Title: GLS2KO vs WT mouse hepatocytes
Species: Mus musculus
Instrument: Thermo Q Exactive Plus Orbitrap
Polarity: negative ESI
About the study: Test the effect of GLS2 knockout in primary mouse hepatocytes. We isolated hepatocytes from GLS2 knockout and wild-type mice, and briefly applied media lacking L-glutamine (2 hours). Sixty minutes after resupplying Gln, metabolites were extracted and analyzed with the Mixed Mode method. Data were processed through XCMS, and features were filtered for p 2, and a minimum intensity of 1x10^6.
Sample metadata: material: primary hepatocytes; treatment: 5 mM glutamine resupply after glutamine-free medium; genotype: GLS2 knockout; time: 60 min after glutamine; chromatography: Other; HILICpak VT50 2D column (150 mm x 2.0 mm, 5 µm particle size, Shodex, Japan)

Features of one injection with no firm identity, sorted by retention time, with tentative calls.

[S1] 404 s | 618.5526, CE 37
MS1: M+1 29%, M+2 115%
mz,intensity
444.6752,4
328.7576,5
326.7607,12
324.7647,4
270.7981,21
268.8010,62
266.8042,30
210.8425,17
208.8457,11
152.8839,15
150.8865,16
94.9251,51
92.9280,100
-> Reads as inorganic or metal-containing ion.

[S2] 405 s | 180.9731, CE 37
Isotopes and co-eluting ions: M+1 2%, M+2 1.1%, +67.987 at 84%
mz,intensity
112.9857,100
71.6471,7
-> Likely salt cluster ion: C3HO4F3Na-.

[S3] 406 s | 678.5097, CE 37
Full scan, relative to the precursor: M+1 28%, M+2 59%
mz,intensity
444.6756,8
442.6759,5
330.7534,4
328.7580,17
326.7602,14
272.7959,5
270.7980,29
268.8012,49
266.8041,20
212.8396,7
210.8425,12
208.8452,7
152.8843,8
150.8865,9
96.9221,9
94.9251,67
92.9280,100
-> Reads as inorganic or metal-containing ion.

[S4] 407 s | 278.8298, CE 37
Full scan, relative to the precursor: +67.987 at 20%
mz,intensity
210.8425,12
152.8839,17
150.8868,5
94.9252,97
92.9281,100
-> Reads as inorganic or metal-containing ion.

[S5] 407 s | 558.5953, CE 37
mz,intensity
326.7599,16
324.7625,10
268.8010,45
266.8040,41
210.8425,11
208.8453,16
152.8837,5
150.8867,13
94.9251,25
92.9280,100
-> Reads as inorganic or metal-containing ion.

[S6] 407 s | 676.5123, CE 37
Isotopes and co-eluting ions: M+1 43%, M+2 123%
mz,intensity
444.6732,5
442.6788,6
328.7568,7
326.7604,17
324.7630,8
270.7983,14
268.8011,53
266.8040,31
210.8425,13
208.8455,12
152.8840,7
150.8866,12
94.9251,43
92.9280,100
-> Reads as inorganic or metal-containing ion.

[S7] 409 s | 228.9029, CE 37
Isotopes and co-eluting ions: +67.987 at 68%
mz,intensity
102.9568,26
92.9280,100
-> Reads as inorganic or metal-containing ion.

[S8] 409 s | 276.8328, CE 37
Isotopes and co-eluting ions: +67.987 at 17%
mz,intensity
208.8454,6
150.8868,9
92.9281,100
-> Reads as inorganic or metal-containing ion.
